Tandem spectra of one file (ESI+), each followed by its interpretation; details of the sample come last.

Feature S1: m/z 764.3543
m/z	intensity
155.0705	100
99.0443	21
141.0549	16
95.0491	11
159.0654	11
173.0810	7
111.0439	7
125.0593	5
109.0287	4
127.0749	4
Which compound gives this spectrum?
Likely formula C31H54O20 ([M+NH4]+, ion C31H58NO20+). Observed at 371 s.
Peak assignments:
  95.0491: C6H7O+
  99.0443: C5H7O2+
  109.0287: C6H5O2+
  111.0439: C6H7O2+
  125.0593: C7H9O2+
  127.0749: C7H11O2+
  141.0549: C7H9O3+
  155.0705: C8H11O3+
  159.0654: C7H11O4+
  173.0810: C8H13O4+

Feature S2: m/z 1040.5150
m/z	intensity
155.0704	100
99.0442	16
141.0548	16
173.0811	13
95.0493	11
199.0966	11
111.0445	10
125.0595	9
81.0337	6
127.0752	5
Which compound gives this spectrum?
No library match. No confident formula. Small ions: 155.0704 C8H11O3+, 141.0548 C7H9O3+, 111.0445 C6H7O2+, 99.0442 C5H7O2+, 95.0493 C6H7O+, 81.0337 C5H5O+. Observed at 375 s.

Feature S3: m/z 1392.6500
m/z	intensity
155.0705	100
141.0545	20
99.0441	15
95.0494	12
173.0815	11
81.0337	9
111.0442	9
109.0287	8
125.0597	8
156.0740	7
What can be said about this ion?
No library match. No confident formula. Small ions: 155.0705 C8H11O3+, 111.0442 C6H7O2+, 109.0287 C6H5O2+, 99.0441 C5H7O2+, 95.0494 C6H7O+, 81.0337 C5H5O+. Observed at 374 s.

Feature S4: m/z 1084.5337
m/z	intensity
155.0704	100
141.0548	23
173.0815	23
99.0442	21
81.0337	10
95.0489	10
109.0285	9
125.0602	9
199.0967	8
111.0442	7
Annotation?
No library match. No confident formula. Small ions: 155.0704 C8H11O3+, 141.0548 C7H9O3+, 125.0602 C7H9O2+, 111.0442 C6H7O2+, 109.0285 C6H5O2+, 99.0442 C5H7O2+, 81.0337 C5H5O+. Observed at 387 s.

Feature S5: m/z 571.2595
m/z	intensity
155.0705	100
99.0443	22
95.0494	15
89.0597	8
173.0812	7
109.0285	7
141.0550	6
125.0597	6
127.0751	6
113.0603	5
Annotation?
Tentative composition C24H43O15+. Observed at 407 s.
Peak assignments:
  89.0597: C4H9O2+
  95.0494: C6H7O+
  99.0443: C5H7O2+
  109.0285: C6H5O2+
  113.0603: C6H9O2+
  125.0597: C7H9O2+
  127.0751: C7H11O2+
  141.0550: C7H9O3+
  155.0705: C8H11O3+
  173.0812: C8H13O4+

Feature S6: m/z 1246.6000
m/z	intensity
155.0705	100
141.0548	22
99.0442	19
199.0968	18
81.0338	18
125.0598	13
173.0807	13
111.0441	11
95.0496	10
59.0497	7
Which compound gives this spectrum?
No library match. No confident formula. Small ions: 155.0705 C8H11O3+, 141.0548 C7H9O3+, 125.0598 C7H9O2+, 111.0441 C6H7O2+, 99.0442 C5H7O2+, 95.0496 C6H7O+, 81.0338 C5H5O+, 59.0497 C3H7O+. Observed at 374 s.

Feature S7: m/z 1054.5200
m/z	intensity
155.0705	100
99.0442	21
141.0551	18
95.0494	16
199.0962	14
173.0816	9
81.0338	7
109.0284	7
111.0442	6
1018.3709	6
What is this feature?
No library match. No confident formula. Small ions: 155.0705 C8H11O3+, 141.0551 C7H9O3+, 111.0442 C6H7O2+, 99.0442 C5H7O2+, 95.0494 C6H7O+, 81.0338 C5H5O+. Observed at 374 s.

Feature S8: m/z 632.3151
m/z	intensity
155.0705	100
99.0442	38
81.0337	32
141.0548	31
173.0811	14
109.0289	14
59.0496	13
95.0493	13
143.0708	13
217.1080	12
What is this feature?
Tentative composition C26H50NO16+. Observed at 370 s.
Peak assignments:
  59.0496: C3H7O+
  81.0337: C5H5O+
  95.0493: C6H7O+
  99.0442: C5H7O2+
  109.0289: C6H5O2+
  141.0548: C7H9O3+
  143.0708: C7H11O3+
  155.0705: C8H11O3+
  173.0811: C8H13O4+
  217.1080: C10H17O5+

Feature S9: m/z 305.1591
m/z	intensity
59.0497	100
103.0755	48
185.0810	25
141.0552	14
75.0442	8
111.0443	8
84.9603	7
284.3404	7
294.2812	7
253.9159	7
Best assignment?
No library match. Ranked ion formulas (unconfirmed): C14H25O7+ (60% of fragment height). If right, neutral C14H24O7, [M+H]+. Under C14H25O7+: peaks explained: 185.0810 C9H13O4+, 141.0552 C7H9O3+, 111.0443 C6H7O2+, 103.0755 C5H11O2+, 75.0442 C3H7O2+, 59.0497 C3H7O+. Observed at 371 s.

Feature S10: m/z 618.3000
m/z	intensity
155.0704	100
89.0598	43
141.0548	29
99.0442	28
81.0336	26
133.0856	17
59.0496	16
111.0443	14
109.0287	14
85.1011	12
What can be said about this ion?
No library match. Ranked ion formulas (unconfirmed): C25H48NO16+ (93% of fragment height). Small ions: 155.0704 C8H11O3+, 141.0548 C7H9O3+, 111.0443 C6H7O2+, 109.0287 C6H5O2+, 99.0442 C5H7O2+, 89.0598 C4H9O2+, 85.1011 C6H13+, 81.0336 C5H5O+, 59.0496 C3H7O+. Commonly read as 89.0598 (polyethylene glycol unit), though other structures fit. Observed at 361 s.

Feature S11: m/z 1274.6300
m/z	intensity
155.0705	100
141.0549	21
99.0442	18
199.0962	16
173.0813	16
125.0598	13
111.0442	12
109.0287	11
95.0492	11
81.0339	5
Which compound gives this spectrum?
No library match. No confident formula. Small ions: 155.0705 C8H11O3+, 141.0549 C7H9O3+, 125.0598 C7H9O2+, 111.0442 C6H7O2+, 109.0287 C6H5O2+, 99.0442 C5H7O2+, 95.0492 C6H7O+, 81.0339 C5H5O+. Observed at 385 s.

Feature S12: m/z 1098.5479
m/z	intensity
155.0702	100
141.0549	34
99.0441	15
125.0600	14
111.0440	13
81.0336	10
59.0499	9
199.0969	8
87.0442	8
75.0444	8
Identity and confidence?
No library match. No confident formula. Small ions: 141.0549 C7H9O3+, 125.0600 C7H9O2+, 99.0441 C5H7O2+, 87.0442 C4H7O2+, 81.0336 C5H5O+, 75.0444 C3H7O2+, 59.0499 C3H7O+. Observed at 392 s.

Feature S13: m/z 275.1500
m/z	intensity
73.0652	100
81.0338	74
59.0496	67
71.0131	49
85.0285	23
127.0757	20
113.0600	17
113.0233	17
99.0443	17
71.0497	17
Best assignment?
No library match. Ranked ion formulas (unconfirmed): C13H23O6+ (92% of fragment height); C14H19N4O2+ (81% of fragment height). If right, neutral C13H22O6, [M+H]+. Under C13H23O6+: main product ions: 127.0757 C7H11O2+, 113.0600 C6H9O2+, 113.0233 C5H5O3+, 99.0443 C5H7O2+, 85.0285 C4H5O2+, 81.0338 C5H5O+, 73.0652 C4H9O+, 71.0497 C4H7O+, 71.0131 C3H3O2+, 59.0496 C3H7O+. Observed at 387 s.

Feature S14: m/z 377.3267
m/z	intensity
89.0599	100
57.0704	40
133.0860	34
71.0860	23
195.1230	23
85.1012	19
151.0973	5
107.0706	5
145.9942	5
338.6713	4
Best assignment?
[M+H]+ of C21H44O5; a weak lead is 2-[2-[2-(2-tridecoxyethoxy)ethoxy]ethoxy]ethanol, CCCCCCCCCCCCCOCCOCCOCCOCCO or something close to it. Likely class: Organooxygen compounds. Observed at 453 s.
Chance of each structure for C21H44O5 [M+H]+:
  2-[2-[2-(2-tridecoxyethoxy)ethoxy]ethoxy]ethanol, CCCCCCCCCCCCCOCCOCCOCCOCCO, p=0.58
  other, p=0.42
Peak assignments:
  57.0704: C4H9+
  71.0860: C5H11+
  85.1012: C6H13+
  107.0706: C4H11O3+
  151.0973: C6H15O4+
  195.1230: C8H19O5+

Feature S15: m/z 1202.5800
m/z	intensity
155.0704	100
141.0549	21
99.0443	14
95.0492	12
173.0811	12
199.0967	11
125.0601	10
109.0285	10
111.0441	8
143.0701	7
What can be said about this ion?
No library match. No confident formula. Small ions: 155.0704 C8H11O3+, 141.0549 C7H9O3+, 125.0601 C7H9O2+, 111.0441 C6H7O2+, 109.0285 C6H5O2+, 99.0443 C5H7O2+, 95.0492 C6H7O+. Observed at 378 s.

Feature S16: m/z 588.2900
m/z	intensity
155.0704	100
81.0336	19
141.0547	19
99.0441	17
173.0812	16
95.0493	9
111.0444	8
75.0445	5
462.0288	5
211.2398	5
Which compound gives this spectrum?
Tentative composition C24H46NO15+. Observed at 408 s.
Peak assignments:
  75.0445: C3H7O2+
  81.0336: C5H5O+
  95.0493: C6H7O+
  99.0441: C5H7O2+
  111.0444: C6H7O2+
  141.0547: C7H9O3+
  155.0704: C8H11O3+
  173.0812: C8H13O4+

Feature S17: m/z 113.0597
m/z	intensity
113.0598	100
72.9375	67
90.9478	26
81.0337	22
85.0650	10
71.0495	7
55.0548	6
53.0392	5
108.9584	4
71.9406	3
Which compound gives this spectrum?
Likely formula C6H8O2 ([M+H]+, ion C6H9O2+). Observed at 376 s.

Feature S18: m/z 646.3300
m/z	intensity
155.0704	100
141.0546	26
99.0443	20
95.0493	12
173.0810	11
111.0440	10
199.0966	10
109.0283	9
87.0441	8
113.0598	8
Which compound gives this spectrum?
Tentative composition C27H52NO16+. Observed at 390 s.
Peak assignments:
  87.0441: C4H7O2+
  95.0493: C6H7O+
  99.0443: C5H7O2+
  109.0283: C6H5O2+
  111.0440: C6H7O2+
  113.0598: C6H9O2+
  141.0546: C7H9O3+
  155.0704: C8H11O3+
  173.0810: C8H13O4+
  199.0966: C10H15O4+

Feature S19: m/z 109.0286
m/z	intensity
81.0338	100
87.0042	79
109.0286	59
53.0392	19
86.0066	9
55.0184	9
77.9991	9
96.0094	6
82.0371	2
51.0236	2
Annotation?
Ion formula C6H5O2+; adduct and structure open. Observed at 417 s.
Chance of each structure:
  5-Hydroxymethyl-2-furancarboxaldehyde, O=Cc1ccc(CO)o1 as [M+H-H2O]+, p=0.30
  1,4-benzoquinone, O=C1C=CC(=O)C=C1 as [M+H]+, p=0.10
  1,2-Benzoquinone, O=C1C=CC=CC1=O as [M+H]+, p=0.06
  other, p=0.54
Peak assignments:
  53.0392: C4H5+
  55.0184: C3H3O+
  81.0338: C5H5O+
  109.0286: C6H5O2+ precursor

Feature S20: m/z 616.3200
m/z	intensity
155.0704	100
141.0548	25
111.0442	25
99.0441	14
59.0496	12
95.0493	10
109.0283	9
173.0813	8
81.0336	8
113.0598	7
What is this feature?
Likely formula C26H46O15 ([M+NH4]+, ion C26H50NO15+). Observed at 393 s.
Peak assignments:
  59.0496: C3H7O+
  81.0336: C5H5O+
  95.0493: C6H7O+
  99.0441: C5H7O2+
  109.0283: C6H5O2+
  111.0442: C6H7O2+
  113.0598: C6H9O2+
  141.0548: C7H9O3+
  155.0704: C8H11O3+
  173.0813: C8H13O4+

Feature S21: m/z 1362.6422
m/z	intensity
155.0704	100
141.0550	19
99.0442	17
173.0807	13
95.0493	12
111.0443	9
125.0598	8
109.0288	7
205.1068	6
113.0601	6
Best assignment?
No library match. No confident formula. Small ions: 155.0704 C8H11O3+, 141.0550 C7H9O3+, 125.0598 C7H9O2+, 113.0601 C6H9O2+, 111.0443 C6H7O2+, 109.0288 C6H5O2+, 99.0442 C5H7O2+, 95.0493 C6H7O+. Observed at 376 s.

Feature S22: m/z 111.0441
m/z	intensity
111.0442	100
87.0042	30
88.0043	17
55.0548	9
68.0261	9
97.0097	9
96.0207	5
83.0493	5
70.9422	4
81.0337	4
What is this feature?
Likely formula C6H6O2 ([M+H]+, ion C6H7O2+). Observed at 414 s.

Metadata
Source: Homo sapiens
MS platform: Q Exactive
Time: 19:00 h
Extract: 80% methanol
Material: saliva
Study: SEED - Saliva Dataset
MassIVE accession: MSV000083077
